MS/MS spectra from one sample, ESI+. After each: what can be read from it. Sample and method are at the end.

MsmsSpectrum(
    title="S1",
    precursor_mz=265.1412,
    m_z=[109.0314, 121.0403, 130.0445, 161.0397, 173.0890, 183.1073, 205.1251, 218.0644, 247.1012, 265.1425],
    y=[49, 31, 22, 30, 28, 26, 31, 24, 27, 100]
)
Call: No confident formula. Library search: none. Eluted at 131 s.

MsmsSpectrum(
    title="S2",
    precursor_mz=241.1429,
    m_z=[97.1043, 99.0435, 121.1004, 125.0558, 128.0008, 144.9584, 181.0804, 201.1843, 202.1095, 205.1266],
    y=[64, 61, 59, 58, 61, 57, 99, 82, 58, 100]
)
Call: Best ion formula, uncertain: C13H21O4+. A better scan would help confirm this. Much of the strong signal is not assigned to this ion. Eluted at 136 s.

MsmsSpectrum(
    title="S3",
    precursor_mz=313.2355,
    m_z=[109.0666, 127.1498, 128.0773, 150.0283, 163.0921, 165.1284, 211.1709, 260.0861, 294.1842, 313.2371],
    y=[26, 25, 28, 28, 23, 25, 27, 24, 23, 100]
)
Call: Best ion formula, uncertain: C18H33O4+. This spectrum alone may not be enough to confirm it. Much of the strong signal is not assigned to this ion. Eluted at 124 s.

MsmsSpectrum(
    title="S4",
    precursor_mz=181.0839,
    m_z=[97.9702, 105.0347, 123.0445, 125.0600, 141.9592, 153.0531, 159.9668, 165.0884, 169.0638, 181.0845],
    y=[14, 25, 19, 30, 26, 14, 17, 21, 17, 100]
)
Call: Best ion formula, uncertain: C8H14NaO3+. Eluted at 125 s.

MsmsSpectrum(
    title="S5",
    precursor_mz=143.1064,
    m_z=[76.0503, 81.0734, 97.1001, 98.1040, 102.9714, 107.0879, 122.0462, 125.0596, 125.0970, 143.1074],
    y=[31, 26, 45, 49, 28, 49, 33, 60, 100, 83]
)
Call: Ion C8H15O2+, likely [M+H]+ of C8H14O2; structure open. Eluted at 136 s.

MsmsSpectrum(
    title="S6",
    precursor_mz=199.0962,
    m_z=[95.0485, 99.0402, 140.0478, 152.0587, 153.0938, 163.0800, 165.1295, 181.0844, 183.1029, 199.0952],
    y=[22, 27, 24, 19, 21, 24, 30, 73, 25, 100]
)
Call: Ion formula C10H15O4+; adduct and structure open. Eluted at 144 s.

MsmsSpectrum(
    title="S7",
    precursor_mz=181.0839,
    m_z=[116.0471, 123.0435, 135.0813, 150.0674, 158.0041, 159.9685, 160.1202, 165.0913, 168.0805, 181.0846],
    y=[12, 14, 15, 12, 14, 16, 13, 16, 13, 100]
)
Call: Ion formula C8H14NaO3+; adduct and structure open. This ion alone may not settle the call. Much of the strong signal is not assigned to this ion. Eluted at 133 s.

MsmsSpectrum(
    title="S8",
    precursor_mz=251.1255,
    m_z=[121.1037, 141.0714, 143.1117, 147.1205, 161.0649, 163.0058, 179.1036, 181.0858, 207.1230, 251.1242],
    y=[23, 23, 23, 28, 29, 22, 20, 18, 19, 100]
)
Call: Best ion formula, uncertain: C12H20NaO4+. A better scan would help confirm this. Much of the strong signal is not assigned to this ion. Eluted at 129 s.

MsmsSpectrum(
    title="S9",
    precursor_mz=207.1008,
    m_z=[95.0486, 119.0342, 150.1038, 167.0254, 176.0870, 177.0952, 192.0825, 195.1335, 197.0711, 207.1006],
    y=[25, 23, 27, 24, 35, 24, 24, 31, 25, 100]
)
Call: Best ion formula, uncertain: C12H15O3+. A better scan would help confirm this. Much of the strong signal is not assigned to this ion. Eluted at 128 s.

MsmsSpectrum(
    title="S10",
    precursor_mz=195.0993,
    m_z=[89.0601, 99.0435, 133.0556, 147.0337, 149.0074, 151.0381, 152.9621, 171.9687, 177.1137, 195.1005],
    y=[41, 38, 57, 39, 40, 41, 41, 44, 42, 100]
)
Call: Best ion formula, uncertain: C9H16NaO3+. A better scan would help confirm this. Eluted at 125 s.

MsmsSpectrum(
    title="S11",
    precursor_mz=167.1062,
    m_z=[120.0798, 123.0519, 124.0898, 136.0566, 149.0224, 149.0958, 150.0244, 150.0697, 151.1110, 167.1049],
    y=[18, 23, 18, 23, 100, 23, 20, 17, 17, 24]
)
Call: Neutral losses: H2O to 149.0958. No confident formula. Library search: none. Eluted at 138 s.

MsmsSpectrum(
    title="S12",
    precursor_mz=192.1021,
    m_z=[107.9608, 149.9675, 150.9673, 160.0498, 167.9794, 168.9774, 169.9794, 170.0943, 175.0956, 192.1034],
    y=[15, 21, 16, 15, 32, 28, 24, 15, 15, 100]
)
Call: Best ion formula, uncertain: C11H14NO2+. Much of the strong signal is not assigned to this ion. Eluted at 134 s.

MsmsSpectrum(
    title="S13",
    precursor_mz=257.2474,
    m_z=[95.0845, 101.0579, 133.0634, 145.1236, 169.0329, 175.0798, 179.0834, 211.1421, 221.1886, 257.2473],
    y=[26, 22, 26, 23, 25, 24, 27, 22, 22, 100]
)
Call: Best ion formula, uncertain: C16H33O2+. Much of the strong signal is not assigned to this ion. Eluted at 131 s.

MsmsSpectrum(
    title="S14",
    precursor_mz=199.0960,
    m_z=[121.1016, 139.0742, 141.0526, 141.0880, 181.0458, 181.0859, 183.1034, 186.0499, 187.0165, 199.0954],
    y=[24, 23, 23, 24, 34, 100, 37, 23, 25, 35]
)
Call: Best ion formula, uncertain: C10H15O4+. Much of the strong signal is not assigned to this ion. Eluted at 141 s.

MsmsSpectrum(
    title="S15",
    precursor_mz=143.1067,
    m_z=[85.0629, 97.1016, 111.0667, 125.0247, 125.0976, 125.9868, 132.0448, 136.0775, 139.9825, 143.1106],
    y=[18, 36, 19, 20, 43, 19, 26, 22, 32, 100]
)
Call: Neutral losses: CH2O2 to 97.1016. By mass alone: 97.1016 C7H13+. No confident formula. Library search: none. Eluted at 138 s.

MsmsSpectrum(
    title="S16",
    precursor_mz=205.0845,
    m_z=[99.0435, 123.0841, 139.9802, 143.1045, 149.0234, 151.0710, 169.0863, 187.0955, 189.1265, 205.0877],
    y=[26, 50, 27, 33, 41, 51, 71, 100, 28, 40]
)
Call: Best ion formula, uncertain: C10H14NaO3+. A better scan would help confirm this. Much of the strong signal is not assigned to this ion. Eluted at 145 s.

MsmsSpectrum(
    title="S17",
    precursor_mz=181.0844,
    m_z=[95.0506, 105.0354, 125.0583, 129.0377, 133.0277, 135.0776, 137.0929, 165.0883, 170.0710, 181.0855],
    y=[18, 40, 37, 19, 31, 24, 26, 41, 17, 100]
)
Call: Neutral losses: CH2O2 to 135.0776. No confident formula. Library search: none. Eluted at 140 s.

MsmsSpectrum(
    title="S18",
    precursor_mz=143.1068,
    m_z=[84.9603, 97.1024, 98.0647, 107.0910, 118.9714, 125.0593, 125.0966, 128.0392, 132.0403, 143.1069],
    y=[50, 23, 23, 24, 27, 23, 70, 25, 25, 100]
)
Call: Ion formula C8H15O2+; adduct and structure open. Much of the strong signal is not assigned to this ion. Eluted at 133 s.

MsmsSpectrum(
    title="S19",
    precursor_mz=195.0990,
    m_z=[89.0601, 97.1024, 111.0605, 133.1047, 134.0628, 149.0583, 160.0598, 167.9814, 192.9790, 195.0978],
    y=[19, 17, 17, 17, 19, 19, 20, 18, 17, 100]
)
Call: Best ion formula, uncertain: C9H16NaO3+. A better scan would help confirm this. Eluted at 128 s.

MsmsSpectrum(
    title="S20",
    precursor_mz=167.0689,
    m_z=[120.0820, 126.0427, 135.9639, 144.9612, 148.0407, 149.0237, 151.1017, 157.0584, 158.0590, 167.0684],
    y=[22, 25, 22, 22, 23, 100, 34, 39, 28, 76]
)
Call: No confident formula. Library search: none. Eluted at 135 s.

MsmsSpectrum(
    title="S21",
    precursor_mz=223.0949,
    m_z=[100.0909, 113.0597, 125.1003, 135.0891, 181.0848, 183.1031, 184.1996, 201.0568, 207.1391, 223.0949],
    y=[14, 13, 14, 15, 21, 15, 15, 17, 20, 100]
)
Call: Best ion formula, uncertain: C10H16NaO4+. A better scan would help confirm this. Eluted at 125 s.

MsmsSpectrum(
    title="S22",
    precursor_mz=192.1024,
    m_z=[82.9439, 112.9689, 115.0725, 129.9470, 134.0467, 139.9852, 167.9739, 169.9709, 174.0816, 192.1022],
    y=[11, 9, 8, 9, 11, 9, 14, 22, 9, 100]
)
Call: Best ion formula, uncertain: C11H14NO2+. A better scan would help confirm this. Eluted at 135 s.

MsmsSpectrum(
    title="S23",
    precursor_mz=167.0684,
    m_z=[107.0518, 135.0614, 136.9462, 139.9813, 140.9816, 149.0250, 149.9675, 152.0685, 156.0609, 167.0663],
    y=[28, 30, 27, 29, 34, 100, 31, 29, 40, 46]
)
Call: No confident formula. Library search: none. Eluted at 126 s.

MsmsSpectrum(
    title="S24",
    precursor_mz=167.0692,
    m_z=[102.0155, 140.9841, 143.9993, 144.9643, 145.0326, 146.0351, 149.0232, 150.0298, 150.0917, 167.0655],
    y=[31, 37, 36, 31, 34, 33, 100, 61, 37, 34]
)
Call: Best ion formula, uncertain: C9H11O3+. A better scan would help confirm this. Much of the strong signal is not assigned to this ion. Eluted at 134 s.

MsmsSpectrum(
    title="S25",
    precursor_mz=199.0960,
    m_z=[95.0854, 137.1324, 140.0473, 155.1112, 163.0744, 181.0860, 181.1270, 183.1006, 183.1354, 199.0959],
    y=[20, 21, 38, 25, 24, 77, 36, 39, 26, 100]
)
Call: Best ion formula, uncertain: C10H15O4+. Eluted at 143 s.

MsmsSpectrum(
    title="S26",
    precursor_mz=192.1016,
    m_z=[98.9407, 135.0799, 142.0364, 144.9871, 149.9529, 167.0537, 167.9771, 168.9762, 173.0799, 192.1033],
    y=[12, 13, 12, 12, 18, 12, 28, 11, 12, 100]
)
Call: Best ion formula, uncertain: C11H14NO2+. A better scan would help confirm this. Much of the strong signal is not assigned to this ion. Eluted at 132 s.

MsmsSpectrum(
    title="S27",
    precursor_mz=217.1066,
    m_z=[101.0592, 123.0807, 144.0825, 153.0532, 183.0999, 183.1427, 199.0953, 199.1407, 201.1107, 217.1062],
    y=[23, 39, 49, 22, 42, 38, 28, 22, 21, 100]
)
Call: Best ion formula, uncertain: C10H17O5+. A better scan would help confirm this. Eluted at 141 s.

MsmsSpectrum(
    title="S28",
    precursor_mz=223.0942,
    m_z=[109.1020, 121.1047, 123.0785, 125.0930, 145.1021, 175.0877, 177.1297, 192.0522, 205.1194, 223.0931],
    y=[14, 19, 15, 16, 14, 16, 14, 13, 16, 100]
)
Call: Best ion formula, uncertain: C10H16NaO4+. Much of the strong signal is not assigned to this ion. Eluted at 126 s.

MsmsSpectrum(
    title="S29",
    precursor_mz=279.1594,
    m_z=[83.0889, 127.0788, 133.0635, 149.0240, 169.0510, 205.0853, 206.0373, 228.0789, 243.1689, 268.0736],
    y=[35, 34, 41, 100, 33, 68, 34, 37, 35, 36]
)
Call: Ion C16H23O4+, likely [M+H]+ of C16H22O4; structure open. Much of the strong signal is not assigned to this ion. Eluted at 141 s.

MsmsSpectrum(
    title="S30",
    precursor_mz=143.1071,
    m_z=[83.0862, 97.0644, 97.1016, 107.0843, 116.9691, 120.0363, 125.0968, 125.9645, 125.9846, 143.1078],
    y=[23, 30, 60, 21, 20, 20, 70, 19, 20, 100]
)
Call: Ion formula C8H15O2+; adduct and structure open. Eluted at 135 s.

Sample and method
Listed for the study as a whole: Homo sapiens, environmental samples
Acquired on: maXis
Preparation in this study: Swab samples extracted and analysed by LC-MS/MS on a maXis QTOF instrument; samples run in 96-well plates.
Material: house floor surface
Dataset: Amazon skin and environmental samples
Tags: Amazon, skin, environment
